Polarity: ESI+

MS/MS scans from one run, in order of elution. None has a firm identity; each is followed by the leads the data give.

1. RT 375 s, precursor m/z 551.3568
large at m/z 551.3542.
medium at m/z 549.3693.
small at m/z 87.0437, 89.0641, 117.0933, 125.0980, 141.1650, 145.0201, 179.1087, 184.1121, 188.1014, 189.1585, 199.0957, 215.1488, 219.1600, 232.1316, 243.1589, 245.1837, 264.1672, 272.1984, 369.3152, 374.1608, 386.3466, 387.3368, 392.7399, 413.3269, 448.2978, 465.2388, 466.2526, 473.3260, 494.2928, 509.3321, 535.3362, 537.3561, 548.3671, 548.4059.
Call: Best ion formula, uncertain: C29H52NaO8+. This ion alone may not settle the call.

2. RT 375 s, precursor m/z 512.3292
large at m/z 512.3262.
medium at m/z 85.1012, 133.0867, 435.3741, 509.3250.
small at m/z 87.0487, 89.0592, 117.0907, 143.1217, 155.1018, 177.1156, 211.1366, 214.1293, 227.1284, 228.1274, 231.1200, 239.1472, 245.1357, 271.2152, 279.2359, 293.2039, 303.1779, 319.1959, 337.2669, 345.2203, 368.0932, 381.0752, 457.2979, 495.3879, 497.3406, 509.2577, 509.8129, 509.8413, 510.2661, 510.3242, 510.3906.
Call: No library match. No confident formula. Fragments with one fitting formula: 117.0907 C6H13O2+, 89.0592 C4H9O2+, 85.1012 C6H13+. Possible markers: 89.0592 (polyethylene glycol unit).

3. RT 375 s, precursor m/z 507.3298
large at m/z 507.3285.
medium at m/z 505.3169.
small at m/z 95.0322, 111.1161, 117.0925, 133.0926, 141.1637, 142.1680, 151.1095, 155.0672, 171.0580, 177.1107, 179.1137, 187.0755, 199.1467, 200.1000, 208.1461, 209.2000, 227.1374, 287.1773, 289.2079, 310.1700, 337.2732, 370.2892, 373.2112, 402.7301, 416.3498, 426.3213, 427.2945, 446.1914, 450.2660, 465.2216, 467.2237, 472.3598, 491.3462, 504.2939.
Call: Best ion formula, uncertain: C29H47O7+. This scan alone may not settle the call.

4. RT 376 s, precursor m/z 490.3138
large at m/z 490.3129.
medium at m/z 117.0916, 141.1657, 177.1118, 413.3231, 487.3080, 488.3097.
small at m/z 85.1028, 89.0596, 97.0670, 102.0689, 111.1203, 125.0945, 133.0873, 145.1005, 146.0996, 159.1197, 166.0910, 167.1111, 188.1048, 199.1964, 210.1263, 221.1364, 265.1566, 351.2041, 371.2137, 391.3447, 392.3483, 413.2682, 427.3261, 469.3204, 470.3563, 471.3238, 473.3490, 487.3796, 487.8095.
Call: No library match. No confident formula. Fragments with one fitting formula: 145.1005 C11H13+, 89.0596 C4H9O2+. Possible markers: 89.0596 (polyethylene glycol unit).

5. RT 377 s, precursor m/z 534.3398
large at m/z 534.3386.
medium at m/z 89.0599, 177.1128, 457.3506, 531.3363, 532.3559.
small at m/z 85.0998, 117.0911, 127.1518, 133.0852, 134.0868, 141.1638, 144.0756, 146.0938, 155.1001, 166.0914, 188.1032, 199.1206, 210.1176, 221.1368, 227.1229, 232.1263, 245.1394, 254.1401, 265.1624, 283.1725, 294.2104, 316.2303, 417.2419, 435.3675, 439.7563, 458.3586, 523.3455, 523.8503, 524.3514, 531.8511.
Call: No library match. No confident formula. Fragments with one fitting formula: 141.1638 C10H21+, 117.0911 C6H13O2+, 89.0599 C4H9O2+. Possible markers: 89.0599 (polyethylene glycol unit).

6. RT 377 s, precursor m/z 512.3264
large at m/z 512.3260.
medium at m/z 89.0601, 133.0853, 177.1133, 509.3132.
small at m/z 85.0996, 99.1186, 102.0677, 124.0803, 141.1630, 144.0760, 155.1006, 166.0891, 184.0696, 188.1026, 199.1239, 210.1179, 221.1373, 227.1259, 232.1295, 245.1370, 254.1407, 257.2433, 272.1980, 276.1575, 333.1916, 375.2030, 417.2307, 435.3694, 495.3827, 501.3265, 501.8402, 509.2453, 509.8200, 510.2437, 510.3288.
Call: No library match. No confident formula. Fragments with one fitting formula: 144.0760 C5H10N3O2+, 141.1630 C10H21+, 89.0601 C4H9O2+. Possible markers: 89.0601 (polyethylene glycol unit).

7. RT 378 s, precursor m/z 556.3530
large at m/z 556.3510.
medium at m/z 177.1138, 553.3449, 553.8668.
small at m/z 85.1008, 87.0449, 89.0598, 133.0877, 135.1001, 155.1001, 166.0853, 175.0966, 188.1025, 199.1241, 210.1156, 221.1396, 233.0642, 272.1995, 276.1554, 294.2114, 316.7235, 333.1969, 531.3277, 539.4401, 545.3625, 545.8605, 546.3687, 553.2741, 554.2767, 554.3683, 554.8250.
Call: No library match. No confident formula. Fragments with one fitting formula: 89.0598 C4H9O2+, 85.1008 C6H13+. Possible markers: 89.0598 (polyethylene glycol unit).

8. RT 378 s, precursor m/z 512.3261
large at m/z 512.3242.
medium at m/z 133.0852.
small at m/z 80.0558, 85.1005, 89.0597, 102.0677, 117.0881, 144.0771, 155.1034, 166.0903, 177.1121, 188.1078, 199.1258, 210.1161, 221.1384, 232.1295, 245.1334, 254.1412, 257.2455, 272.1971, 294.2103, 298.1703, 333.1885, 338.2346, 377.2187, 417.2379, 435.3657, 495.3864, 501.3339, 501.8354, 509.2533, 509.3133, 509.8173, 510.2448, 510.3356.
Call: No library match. No confident formula. Fragments with one fitting formula: 89.0597 C4H9O2+, 85.1005 C6H13+. Possible markers: 89.0597 (polyethylene glycol unit).

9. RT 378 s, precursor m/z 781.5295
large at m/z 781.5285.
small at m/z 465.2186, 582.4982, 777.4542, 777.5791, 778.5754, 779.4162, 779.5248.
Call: Best ion formula, uncertain: C38H78NaO14+. This ion alone may not settle the call.

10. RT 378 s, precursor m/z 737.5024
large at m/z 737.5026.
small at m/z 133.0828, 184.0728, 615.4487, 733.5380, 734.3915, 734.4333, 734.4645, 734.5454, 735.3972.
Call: Ion formula C36H74NaO13+; adduct and structure open. This ion alone may not settle the call.

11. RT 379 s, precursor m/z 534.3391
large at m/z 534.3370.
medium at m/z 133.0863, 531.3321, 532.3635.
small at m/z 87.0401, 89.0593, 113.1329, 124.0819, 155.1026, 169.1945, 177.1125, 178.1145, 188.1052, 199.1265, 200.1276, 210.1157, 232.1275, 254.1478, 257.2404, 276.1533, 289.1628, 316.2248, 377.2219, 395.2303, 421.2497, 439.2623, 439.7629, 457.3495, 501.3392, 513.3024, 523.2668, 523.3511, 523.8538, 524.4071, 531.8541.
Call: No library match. No confident formula. Fragments with one fitting formula: 169.1945 C12H25+, 133.0863 C6H13O3+, 113.1329 C8H17+, 89.0593 C4H9O2+. Possible markers: 133.0863 (polyethylene glycol unit), 89.0593 (polyethylene glycol unit).

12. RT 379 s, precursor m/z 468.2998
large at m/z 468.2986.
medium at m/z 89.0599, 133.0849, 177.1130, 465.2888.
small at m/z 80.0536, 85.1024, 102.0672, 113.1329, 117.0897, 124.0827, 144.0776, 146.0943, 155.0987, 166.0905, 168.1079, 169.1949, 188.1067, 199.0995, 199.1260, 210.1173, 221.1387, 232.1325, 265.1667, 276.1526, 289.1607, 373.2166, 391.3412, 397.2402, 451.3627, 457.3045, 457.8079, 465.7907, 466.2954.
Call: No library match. No confident formula. Fragments with one fitting formula: 169.1949 C12H25+, 113.1329 C8H17+, 89.0599 C4H9O2+. Possible markers: 89.0599 (polyethylene glycol unit).

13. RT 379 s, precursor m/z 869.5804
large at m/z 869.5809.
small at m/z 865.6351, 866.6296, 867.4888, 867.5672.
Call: Best ion formula, uncertain: C42H86NaO16+. This ion alone may not settle the call.

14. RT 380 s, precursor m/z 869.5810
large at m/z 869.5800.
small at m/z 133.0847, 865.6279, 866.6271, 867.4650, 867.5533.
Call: Best ion formula, uncertain: C42H86NaO16+. This ion alone may not settle the call.

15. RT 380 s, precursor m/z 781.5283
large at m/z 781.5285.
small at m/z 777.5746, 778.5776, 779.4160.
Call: Best ion formula, uncertain: C38H78NaO14+. This ion alone may not settle the call.

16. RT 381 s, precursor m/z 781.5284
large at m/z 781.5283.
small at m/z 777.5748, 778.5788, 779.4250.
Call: Best ion formula, uncertain: C38H78NaO14+. This ion alone may not settle the call.
